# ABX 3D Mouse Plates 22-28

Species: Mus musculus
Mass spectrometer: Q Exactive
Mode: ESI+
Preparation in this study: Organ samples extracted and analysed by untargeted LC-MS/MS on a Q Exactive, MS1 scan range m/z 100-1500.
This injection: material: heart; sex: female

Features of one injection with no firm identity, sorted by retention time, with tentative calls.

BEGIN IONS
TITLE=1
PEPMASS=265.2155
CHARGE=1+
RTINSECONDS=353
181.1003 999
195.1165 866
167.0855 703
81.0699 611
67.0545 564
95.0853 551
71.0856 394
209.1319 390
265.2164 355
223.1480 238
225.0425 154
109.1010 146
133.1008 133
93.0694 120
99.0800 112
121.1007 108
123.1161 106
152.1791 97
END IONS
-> Ion formula probably C17H29O2+.

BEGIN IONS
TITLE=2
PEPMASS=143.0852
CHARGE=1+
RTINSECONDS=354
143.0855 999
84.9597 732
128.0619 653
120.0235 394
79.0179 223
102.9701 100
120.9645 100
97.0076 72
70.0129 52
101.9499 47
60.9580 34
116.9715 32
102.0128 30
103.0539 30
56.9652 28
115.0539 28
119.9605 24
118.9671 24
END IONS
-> Composition C11H11+; not identified further. Possibly formed in the source.

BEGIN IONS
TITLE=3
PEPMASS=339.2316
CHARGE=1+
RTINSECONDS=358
339.2328 999 precursor
81.0700 362 C6H9+
95.0855 328 C7H11+
265.1944 288 C20H25+ (C3H6O2 lost)
307.2049 287 C22H27O+ (CH4O lost)
169.1011 282 C13H13+
197.1325 269 C15H17+
67.0545 233 C5H7+
143.0852 218 C11H11+
129.0696 216 C10H9+
79.0543 199 C6H7+
93.0697 188 C7H9+
131.0852 187 C10H11+
105.0699 179 C8H9+
183.1164 164 C14H15+
155.0856 162 C12H11+
181.1010 160 C14H13+
119.0853 159 C9H11+
END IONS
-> Composition C23H31O2+; not identified further. This scan alone may not settle the call. Estimated probability 0.98.

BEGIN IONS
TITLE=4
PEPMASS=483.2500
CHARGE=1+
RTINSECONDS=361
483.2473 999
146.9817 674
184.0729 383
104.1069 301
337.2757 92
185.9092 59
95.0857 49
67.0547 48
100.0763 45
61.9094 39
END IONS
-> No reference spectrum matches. Formula: undetermined. Small ions: 104.1069 C5H14NO+, 95.0857 C7H11+, 67.0547 C5H7+. Possible markers: 104.1069 (choline).

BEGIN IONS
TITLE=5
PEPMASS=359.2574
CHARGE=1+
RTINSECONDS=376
341.1787 999
359.2561 637 precursor
267.2101 551 C20H27+ (C3H8O3 lost)
131.0856 372 C10H11+
183.1166 322 C14H15+
105.0697 321 C8H9+
117.0694 316 C9H9+
91.0539 259 C7H7+
197.1322 193 C15H17+
141.0697 178 C11H9+
129.0697 156 C10H9+
143.0853 144 C11H11+
57.0339 91 C3H5O+
169.1015 86 C13H13+
56.9653 84
285.2207 82 C20H29O+ (C3H6O2 lost)
201.1634 71 C15H21+
67.0545 70 C5H7+
END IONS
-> Composition C23H35O3+; not identified further. Estimated probability 0.99.

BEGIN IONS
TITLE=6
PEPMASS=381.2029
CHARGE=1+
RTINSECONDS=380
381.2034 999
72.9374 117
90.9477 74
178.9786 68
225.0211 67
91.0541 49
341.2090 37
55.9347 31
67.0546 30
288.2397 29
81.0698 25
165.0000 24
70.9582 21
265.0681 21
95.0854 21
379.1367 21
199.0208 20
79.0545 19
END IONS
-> Ion formula probably C22H30NaO4+. Another ion of the same compound would help confirm this.

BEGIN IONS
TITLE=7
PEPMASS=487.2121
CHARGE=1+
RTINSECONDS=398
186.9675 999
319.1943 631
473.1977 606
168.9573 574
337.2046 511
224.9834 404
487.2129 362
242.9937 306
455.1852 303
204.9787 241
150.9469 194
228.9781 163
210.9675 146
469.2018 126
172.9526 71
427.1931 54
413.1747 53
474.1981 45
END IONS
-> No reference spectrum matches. Formula: undetermined. Neutral losses: H2O to 469.2018, CH4O to 455.1852.

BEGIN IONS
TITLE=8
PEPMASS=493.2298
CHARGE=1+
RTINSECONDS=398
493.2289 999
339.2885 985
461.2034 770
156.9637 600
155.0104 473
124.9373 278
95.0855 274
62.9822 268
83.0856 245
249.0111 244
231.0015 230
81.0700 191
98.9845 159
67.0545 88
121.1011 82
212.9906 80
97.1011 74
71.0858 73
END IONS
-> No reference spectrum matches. Formula: undetermined. Neutral losses: CH4O to 461.2034. Small ions: 121.1011 C9H13+, 97.1011 C7H13+, 95.0855 C7H11+, 83.0856 C6H11+, 81.0700 C6H9+, 71.0858 C5H11+, 67.0545 C5H7+.

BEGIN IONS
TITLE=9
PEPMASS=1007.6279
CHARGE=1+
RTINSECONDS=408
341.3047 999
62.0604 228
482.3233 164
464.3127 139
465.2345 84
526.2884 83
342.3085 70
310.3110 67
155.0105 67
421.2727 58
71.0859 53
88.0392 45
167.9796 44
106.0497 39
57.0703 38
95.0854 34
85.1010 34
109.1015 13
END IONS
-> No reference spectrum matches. Formula: undetermined. Small ions: 71.0859 C5H11+, 62.0604 C2H8NO+.

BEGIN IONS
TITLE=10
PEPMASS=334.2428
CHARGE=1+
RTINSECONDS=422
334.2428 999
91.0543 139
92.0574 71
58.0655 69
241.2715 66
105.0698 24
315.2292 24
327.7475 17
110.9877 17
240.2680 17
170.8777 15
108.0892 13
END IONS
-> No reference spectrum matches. Formula: undetermined. Small ions: 105.0698 C8H9+, 91.0543 C7H7+, 58.0655 C3H8N+. Possible markers: 91.0543 (benzyl or tropylium).

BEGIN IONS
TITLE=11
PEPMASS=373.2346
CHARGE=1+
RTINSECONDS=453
331.2238 999 C19H32NaO3+ (C2H2O lost)
332.2270 450
373.2343 199 precursor
90.9761 25
173.8468 22
200.1331 22
80.9478 20
69.9888 18
END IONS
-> Ion formula probably C21H34NaO4+. Estimated probability 0.50.
Ranked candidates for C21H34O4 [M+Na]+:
- 3alpha,11beta,17alpha-Trihydroxy-5beta-pregnan-20-one, CC(=O)C1(O)CCC2C3CCC4CC(O)CCC4(C)C3C(O)CC21C 42%
- something else 58%

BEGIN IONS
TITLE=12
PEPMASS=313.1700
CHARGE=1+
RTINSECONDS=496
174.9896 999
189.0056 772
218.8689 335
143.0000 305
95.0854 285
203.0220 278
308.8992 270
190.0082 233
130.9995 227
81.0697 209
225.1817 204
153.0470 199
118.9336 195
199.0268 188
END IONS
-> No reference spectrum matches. Formula: undetermined. Small ions: 95.0854 C7H11+, 81.0697 C6H9+.

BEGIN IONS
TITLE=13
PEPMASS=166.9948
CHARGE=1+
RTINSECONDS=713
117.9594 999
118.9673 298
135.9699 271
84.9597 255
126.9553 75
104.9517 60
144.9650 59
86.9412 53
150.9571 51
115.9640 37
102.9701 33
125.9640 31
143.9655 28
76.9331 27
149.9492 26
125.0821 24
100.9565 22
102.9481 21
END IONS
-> Likely inorganic or metal-containing ion. Estimated probability 0.80.
